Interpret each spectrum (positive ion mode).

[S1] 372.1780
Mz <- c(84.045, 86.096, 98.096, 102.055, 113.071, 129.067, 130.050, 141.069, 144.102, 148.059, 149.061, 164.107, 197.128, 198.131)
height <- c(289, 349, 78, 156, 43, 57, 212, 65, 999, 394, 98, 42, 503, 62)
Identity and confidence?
C16H26N3O7+; most likely C16H25N3O7 as [M+H]+. No structure assigned. Retention 2.2 min.
Peak assignments: m/z 197.128 C10H17N2O2+; m/z 164.107 C10H14NO+; m/z 148.059 C5H10NO4+; m/z 144.102 C7H14NO2+; m/z 141.069 C11H9+; m/z 130.050 C5H8NO3+; m/z 129.067 C5H9N2O2+; m/z 113.071 C5H9N2O+; m/z 102.055 C4H8NO2+; m/z 98.096 C6H12N+; m/z 86.096 C5H12N+; m/z 84.045 C4H6NO+
Possible structures (probability): Glu-Leu-Glu, CC(C)CC(NC(=O)C(N)CCC(=O)O)C(=O)NC(CCC(=O)O)C(=O)O as [M+H-H2O]+ 7%; CC(C)CC(NC(=O)C1CCC(=O)N1)C(=O)NC(CCC(=O)O)C(=O)O as [M+H]+ (in silico) 7%; other 86%

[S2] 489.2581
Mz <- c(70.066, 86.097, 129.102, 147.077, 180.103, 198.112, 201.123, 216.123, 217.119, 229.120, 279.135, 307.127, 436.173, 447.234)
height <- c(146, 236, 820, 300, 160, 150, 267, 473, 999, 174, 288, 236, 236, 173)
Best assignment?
Low-mass fragments fit 86.097 C5H12N+, 70.066 C4H8N+. Possible markers: 86.097 (leucine or isoleucine immonium). Tentative formulas, best first: C21H37N4O9+, score 0.14. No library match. Retention 2.4 min.

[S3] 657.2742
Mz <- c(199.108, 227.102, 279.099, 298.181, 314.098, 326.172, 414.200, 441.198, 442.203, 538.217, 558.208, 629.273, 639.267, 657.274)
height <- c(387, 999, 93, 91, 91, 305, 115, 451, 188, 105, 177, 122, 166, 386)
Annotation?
Neutral losses: CO to 629.273. Tentative formulas, best first: C26H45N2O17+, score 0.16. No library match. Retention 2.5 min.

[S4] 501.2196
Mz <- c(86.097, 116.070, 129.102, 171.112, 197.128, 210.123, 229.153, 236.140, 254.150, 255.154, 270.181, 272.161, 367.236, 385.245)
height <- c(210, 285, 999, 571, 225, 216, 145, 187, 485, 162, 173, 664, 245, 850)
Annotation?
Low-mass fragments fit 116.070 C5H10NO2+, 86.097 C5H12N+. Possible markers: 86.097 (leucine or isoleucine immonium). Formula: undetermined. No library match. Retention 2.7 min.

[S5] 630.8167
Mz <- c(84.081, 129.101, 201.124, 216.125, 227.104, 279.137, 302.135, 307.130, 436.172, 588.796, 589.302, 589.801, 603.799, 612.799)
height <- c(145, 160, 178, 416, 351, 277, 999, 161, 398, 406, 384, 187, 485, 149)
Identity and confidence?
Low-mass fragments fit 84.081 C5H10N+. Formula: undetermined. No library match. Retention 2.7 min.

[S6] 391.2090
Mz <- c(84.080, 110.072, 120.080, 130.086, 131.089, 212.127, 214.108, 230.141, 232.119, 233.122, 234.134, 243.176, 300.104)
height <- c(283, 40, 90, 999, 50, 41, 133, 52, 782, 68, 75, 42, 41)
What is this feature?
Tentative formulas, best first: C17H31N2O8+, score 0.69. If right, neutral C17H30N2O8, [M+H]+. If C17H31N2O8+: assigned ions: 234.134 C10H20NO5+, 232.119 C10H18NO5+, 230.141 C11H20NO4+, 214.108 C10H16NO4+, 212.127 C11H18NO3+, 130.086 C6H12NO2+, 120.080 C8H10N+, 84.080 C5H10N+. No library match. Retention 2.8 min.

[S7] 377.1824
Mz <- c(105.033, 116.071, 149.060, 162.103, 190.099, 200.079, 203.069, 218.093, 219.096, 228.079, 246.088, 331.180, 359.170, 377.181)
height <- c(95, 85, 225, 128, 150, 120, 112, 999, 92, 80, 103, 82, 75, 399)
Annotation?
Low-mass fragments fit 116.071 C5H10NO2+. Tentative formulas, best first: C18H25N4O5+, score 0.49. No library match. Retention 2.9 min.

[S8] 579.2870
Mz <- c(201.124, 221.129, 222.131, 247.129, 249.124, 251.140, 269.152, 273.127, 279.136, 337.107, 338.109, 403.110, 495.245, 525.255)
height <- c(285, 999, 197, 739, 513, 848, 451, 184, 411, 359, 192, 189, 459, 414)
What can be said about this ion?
Neutral losses: 3 H2O to 525.255. Formula: undetermined. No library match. Retention 3.0 min.

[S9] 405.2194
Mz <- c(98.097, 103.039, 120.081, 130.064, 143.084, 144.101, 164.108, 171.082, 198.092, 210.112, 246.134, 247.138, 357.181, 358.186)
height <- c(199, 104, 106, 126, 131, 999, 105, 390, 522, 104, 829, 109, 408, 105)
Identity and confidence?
Low-mass fragments fit 98.097 C6H12N+. Formula: undetermined. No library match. Retention 3.1 min.

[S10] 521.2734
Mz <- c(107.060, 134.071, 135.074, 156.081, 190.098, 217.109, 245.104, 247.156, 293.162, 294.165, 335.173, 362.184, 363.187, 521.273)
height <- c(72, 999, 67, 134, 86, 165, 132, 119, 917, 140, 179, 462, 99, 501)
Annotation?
Tentative formulas, best first: C23H41N2O11+, score 0.39. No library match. Retention 3.3 min.

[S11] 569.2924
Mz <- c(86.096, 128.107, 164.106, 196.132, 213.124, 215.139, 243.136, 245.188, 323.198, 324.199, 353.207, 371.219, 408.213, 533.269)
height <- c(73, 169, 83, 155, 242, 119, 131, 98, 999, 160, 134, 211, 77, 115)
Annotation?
Neutral losses: 2 H2O to 533.269. Low-mass fragments fit 86.096 C5H12N+. Formula: undetermined. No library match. Retention 3.3 min.

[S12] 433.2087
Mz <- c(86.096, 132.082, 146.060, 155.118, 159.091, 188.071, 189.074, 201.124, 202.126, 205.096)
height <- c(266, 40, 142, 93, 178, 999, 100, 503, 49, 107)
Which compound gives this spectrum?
Tentatively CCC(C)C(N)C(=O)NC(CC(=O)O)C(=O)NC(Cc1c[nH]c2ccccc12)C(=O)O or a related isomer (C21H28N4O6, [M+H]+). Class: Polypeptides. Retention 3.4 min.
Peak assignments: m/z 205.096 C11H13N2O2+; m/z 201.124 C9H17N2O3+; m/z 188.071 C11H10NO2+; m/z 159.091 C10H11N2+; m/z 155.118 C8H15N2O+; m/z 146.060 C9H8NO+; m/z 132.082 C9H10N+; m/z 86.096 C5H12N+
Possible structures for C21H28N4O6 [M+H]+ (probability): CCC(C)C(N)C(=O)NC(CC(=O)O)C(=O)NC(Cc1c[nH]c2ccccc12)C(=O)O 60%; other 40%

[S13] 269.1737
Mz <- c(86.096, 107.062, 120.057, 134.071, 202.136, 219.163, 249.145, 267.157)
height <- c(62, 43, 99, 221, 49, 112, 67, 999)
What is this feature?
Low-mass fragments fit 86.096 C5H12N+. Tentative formulas, best first: C15H25O4+, score 0.13. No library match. Retention 3.4 min.

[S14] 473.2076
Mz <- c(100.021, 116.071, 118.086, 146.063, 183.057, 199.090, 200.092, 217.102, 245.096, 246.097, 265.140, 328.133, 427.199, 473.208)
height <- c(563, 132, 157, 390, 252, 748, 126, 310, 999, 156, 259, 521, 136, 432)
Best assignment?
Neutral losses: CH2O2 to 427.199. Low-mass fragments fit 118.086 C5H12NO2+, 116.071 C5H10NO2+. Formula: undetermined. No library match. Retention 3.6 min.

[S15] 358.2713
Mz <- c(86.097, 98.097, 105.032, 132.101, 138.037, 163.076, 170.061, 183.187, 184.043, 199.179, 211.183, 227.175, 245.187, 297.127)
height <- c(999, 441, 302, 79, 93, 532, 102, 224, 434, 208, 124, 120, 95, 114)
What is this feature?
Low-mass fragments fit 98.097 C6H12N+, 86.097 C5H12N+. Possible markers: 86.097 (leucine or isoleucine immonium). Tentative formulas, best first: C18H36N3O4+, score 0.29. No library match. Retention 3.6 min.

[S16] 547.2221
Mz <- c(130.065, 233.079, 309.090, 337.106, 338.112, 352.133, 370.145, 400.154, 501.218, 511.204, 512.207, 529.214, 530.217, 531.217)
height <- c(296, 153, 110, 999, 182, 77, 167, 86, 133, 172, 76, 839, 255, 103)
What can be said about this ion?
Neutral losses: H2O to 529.214, CH2O2 to 501.218. Tentative formulas, best first: C34H31N2O5+, score 0.29; C28H36ClN2O7+, score 0.12; C32H32N2NaO5+, score 0.10. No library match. Retention 4.0 min.

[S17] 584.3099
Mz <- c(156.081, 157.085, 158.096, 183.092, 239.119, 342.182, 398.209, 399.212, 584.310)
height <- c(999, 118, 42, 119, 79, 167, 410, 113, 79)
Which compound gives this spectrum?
Formula: undetermined. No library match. Retention 4.3 min.

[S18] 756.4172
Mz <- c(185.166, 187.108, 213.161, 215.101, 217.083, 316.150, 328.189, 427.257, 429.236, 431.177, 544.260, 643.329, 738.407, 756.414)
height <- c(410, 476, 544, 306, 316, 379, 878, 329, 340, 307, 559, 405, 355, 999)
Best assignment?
Neutral losses: H2O to 738.407. Formula: undetermined. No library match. Retention 4.5 min.

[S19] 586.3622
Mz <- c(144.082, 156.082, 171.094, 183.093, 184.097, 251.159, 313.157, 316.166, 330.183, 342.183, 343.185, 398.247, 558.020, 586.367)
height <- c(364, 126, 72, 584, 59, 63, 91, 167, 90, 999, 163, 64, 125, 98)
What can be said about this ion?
Best ion formula, uncertain: C31H48N5O6+. Retention 4.9 min.
Peak assignments: m/z 586.367 C31H48N5O6+ precursor; m/z 342.183 C19H24N3O3+; m/z 330.183 C18H24N3O3+; m/z 316.166 C17H22N3O3+; m/z 251.159 C10H23N2O5+; m/z 183.093 C12H11N2+; m/z 156.082 C11H10N+; m/z 144.082 C10H10N+

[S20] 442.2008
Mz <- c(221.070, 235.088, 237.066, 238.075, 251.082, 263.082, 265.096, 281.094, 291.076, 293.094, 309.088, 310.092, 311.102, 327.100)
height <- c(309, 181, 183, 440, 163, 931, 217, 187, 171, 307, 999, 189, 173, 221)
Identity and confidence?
Tentative formulas, best first: C23H28N3O6+, score 0.51; C21H33NO7P+, score 0.48. If right, neutral C23H27N3O6, [M+H]+. If C23H28N3O6+: main product ions: 311.102 C17H15N2O4+, 265.096 C16H13N2O2+, 263.082 C16H11N2O2+, 251.082 C15H11N2O2+, 237.066 C14H9N2O2+, 235.088 C15H11N2O+, 221.070 C14H9N2O+. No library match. Retention 5.0 min.

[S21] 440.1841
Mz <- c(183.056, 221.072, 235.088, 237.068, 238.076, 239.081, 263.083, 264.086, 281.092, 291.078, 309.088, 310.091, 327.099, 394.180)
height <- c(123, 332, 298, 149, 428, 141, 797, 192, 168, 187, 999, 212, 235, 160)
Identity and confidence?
C23H26N3O6+; most likely C23H25N3O6 as [M+H]+. No structure assigned. Retention 5.0 min.
Peak assignments: m/z 394.180 C22H24N3O4+ loss of CH2O2; m/z 327.099 C17H15N2O5+; m/z 281.092 C16H13N2O3+; m/z 235.088 C15H11N2O+; m/z 221.072 C14H9N2O+; m/z 183.056 C11H7N2O+

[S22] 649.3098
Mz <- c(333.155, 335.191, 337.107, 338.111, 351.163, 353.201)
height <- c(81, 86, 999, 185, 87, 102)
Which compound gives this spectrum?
Tentative formulas, best first: C31H45N4O11+, score 0.16. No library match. Retention 6.6 min.

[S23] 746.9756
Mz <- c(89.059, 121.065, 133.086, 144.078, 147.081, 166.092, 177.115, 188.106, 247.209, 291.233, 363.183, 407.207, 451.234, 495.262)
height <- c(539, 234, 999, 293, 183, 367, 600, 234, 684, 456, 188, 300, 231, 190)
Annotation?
Low-mass fragments fit 89.059 C4H9O2+. Possible markers: 89.059 (polyethylene glycol unit). Formula: undetermined. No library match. Retention 7.0 min.

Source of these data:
Organism or sample type: Homo sapiens
Mass spectrometer: maXis
Preparation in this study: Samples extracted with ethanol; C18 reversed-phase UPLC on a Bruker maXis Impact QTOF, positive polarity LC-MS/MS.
Material: feces
Clinical group: healthy late preterm infant
Method: C18 RP-UPLC maXis Impact positive mode
